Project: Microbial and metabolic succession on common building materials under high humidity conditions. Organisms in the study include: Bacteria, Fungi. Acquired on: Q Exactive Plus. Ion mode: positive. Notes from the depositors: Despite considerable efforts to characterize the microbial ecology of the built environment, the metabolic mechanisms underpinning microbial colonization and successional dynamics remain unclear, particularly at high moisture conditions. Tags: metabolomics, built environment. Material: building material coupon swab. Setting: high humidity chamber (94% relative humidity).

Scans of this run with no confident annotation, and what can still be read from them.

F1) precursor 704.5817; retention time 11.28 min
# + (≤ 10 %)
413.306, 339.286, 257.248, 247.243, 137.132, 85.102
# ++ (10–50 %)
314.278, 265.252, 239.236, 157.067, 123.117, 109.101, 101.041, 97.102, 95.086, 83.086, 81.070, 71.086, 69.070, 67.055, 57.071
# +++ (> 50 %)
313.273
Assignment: Small ions: 123.117 C9H15+, 109.101 C8H13+, 97.102 C7H13+, 95.086 C7H11+, 83.086 C6H11+, 81.070 C6H9+, 71.086 C5H11+, 69.070 C5H9+, 67.055 C5H7+, 57.071 C4H9+.

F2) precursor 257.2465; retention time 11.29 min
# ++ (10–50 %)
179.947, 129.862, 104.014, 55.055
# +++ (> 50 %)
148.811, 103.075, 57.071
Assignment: Ion C16H33O2+, likely [M+H]+ of C16H32O2; structure open. Confidence 0.81.
Structure candidates for C16H32O2 [M+H]+, most likely first: Methyl pentadecanoate, CCCCCCCCCCCCCCC(=O)OC: 0.30; Hexyl decanoate, CCCCCCCCCC(=O)OCCCCCC: 0.09; undecan-5-yl pentanoate, CCCCCCC(CCCC)OC(=O)CCCC: 0.05; Ethyl myristate, CCCCCCCCCCCCCC(=O)OCC: 0.04; something else: 0.52
Peak assignments: 55.055 C4H7+; 57.071 C4H9+; 103.075 C5H11O2+

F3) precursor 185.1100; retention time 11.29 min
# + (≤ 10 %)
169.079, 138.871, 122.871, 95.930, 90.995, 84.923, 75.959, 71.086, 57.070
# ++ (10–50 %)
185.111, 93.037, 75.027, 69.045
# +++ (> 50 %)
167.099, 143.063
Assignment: Mass differences fit H2O to 167.099, C3H6 to 143.063. Small ions: 69.045 C3H5N2+.

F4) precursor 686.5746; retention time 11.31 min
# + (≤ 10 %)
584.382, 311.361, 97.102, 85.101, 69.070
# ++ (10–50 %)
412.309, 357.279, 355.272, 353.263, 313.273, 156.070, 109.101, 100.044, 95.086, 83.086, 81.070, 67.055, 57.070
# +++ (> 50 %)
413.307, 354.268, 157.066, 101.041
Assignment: Small ions: 109.101 C8H13+, 97.102 C7H13+, 95.086 C7H11+, 85.101 C6H13+, 83.086 C6H11+, 81.070 C6H9+, 69.070 C5H9+, 67.055 C5H7+, 57.070 C4H9+.

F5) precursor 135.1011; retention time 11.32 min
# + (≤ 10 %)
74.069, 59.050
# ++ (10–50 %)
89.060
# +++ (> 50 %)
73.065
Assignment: Likely 2-(2-Ethoxyethoxy)ethanol, CCOCCOCCO (C6H14O3, [M+H]+). Class: Organooxygen compounds. Confidence 0.80.
Structure candidates for C6H14O3 [M+H]+, most likely first: 2-(2-Ethoxyethoxy)ethanol, CCOCCOCCO: 0.80; something else: 0.20
Peak assignments: 59.050 C3H7O+ (C3H8O2 lost); 73.065 C4H9O+ (piece *CCOCC); 89.060 C4H9O2+ (C2H6O lost)

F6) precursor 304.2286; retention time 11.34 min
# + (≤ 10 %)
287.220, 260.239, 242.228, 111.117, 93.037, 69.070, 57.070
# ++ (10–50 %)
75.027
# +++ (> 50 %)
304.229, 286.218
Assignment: Mass differences fit H2O to 286.218. Small ions: 111.117 C8H15+, 69.070 C5H9+. Formula candidates: C16H34NO2S+ 0.39.

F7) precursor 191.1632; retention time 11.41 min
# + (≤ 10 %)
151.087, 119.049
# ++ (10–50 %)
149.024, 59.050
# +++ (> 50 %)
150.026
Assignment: Ion formula probably C10H23O3+. Much of the strong signal is not assigned to this ion.

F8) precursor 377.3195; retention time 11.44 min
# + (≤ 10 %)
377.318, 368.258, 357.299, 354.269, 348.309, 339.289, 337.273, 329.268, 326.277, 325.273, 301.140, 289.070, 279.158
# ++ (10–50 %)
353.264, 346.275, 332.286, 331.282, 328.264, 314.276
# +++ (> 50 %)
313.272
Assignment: Ion formula probably C28H41+. A better scan would help confirm this. Much of the strong signal is not assigned to this ion.

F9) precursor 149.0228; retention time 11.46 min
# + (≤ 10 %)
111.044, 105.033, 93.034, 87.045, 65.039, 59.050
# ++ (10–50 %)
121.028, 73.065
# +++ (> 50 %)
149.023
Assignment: Composition C8H5O3+; not identified further.

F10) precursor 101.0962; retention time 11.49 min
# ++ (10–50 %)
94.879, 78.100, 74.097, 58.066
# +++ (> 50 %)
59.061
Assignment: Ion formula probably C6H13O+. A better scan would help confirm this. Much of the strong signal is not assigned to this ion.

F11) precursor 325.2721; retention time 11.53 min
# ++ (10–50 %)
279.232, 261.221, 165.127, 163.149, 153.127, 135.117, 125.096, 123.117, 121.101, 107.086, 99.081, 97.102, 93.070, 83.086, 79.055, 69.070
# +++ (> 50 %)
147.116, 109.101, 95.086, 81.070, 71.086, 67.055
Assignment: Ion C20H37O3+, likely [M+H]+ of C20H36O3; structure open. Confidence 0.94.
Peak assignments: 67.055 C5H7+; 69.070 C5H9+; 71.086 C5H11+; 79.055 C6H7+; 81.070 C6H9+; 83.086 C6H11+; 93.070 C7H9+; 95.086 C7H11+; 97.102 C7H13+; 99.081 C6H11O+; 107.086 C8H11+; 109.101 C8H13+; 121.101 C9H13+; 123.117 C9H15+; 125.096 C8H13O+; 135.117 C10H15+; 147.116 C11H15+; 153.127 C10H17O+; 163.149 C12H19+; 165.127 C11H17O+; 261.221 C18H29O+ (C2H8O2 lost); 279.232 C18H31O2+ (C2H6O lost)

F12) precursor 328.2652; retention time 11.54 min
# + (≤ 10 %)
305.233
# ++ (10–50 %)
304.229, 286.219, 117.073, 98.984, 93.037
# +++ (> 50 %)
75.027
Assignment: Mass differences fit C3H6 to 286.219. Formula candidates: C19H38NOS+ 0.47.

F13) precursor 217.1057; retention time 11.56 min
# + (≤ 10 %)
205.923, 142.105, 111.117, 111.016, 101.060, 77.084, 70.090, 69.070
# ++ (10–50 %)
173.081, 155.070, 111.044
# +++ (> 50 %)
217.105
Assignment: Formula candidates: C10H17O5+ 0.63. Top candidate: [M+H]+ of C10H16O5. Assuming C10H17O5+: assigned ions: 173.081 C8H13O4+, 155.070 C8H11O3+, 111.117 C8H15+, 111.044 C6H7O2+, 101.060 C5H9O2+, 69.070 C5H9+.

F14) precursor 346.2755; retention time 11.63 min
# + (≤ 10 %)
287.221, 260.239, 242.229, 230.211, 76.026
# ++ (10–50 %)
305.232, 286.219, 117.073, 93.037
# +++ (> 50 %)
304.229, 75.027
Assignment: Mass differences fit C3H6 to 304.229. Formula candidates: C19H40NO2S+ 0.12.

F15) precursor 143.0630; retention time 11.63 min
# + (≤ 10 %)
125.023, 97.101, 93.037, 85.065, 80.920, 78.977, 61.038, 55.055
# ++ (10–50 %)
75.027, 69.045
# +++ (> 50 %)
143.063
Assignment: Ion C6H11N2S+, likely [M+H]+ of C6H10N2S; structure open. A better scan would help confirm this. Confidence 0.86.
Peak assignments: 55.055 C4H7+ (C2H4N2S lost); 69.045 C3H5N2+ (C3H6S lost); 75.027 C3H7S+ (C3H4N2 lost); 143.063 C6H11N2S+ (precursor)

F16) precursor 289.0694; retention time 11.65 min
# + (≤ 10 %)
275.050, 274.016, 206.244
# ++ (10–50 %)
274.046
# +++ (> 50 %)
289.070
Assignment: Ion C15H13O6+, likely [M+H]+ of C15H12O6; structure open. Confidence 0.75.
Peak assignments: 274.046 C14H10O6+•; 289.070 C15H13O6+ (precursor)

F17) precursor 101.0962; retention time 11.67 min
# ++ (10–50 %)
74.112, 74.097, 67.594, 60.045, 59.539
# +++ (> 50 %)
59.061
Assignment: Ion formula probably C6H13O+. May be an in-source fragment. Much of the strong signal is not assigned to this ion.

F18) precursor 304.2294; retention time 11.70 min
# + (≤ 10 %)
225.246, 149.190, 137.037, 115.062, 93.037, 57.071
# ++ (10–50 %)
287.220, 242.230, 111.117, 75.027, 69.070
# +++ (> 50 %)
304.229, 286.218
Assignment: Formula candidates: C16H34NO2S+ 0.51. Top candidate: [M+H]+ of C16H33NO2S. Assuming C16H34NO2S+: fragments: 286.218 C16H32NOS+, 111.117 C8H15+, 93.037 C3H9OS+, 75.027 C3H7S+, 69.070 C5H9+.

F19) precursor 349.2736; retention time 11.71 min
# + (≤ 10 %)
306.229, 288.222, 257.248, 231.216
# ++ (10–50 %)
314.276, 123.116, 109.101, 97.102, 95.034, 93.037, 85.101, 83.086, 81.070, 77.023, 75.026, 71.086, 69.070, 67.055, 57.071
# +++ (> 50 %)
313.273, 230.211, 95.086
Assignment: Ion formula probably C22H37O3+. A better scan would help confirm this. Confidence 0.89.
Peak assignments: 57.071 C4H9+; 67.055 C5H7+; 69.070 C5H9+; 71.086 C5H11+; 77.023 C2H5O3+; 81.070 C6H9+; 83.086 C6H11+; 85.101 C6H13+; 95.086 C7H11+; 97.102 C7H13+; 109.101 C8H13+; 123.116 C9H15+; 257.248 C16H33O2+ (C6H4O lost)

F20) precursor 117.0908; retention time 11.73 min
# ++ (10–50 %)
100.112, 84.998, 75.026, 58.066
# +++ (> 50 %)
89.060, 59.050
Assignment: Ion formula probably C6H13O2+. May be an in-source fragment. Confidence 0.76.
Peak assignments: 59.050 C3H7O+ (C3H6O lost); 89.060 C4H9O2+ (C2H4 lost)

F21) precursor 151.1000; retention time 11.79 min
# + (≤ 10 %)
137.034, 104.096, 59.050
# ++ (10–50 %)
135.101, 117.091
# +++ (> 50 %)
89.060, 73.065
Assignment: Unknown.

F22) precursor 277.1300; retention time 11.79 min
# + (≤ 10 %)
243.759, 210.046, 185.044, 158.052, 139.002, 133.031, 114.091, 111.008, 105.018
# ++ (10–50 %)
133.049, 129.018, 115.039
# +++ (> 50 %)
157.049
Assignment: Small ions: 115.039 C5H7O3+, 105.018 C3H5O4+.
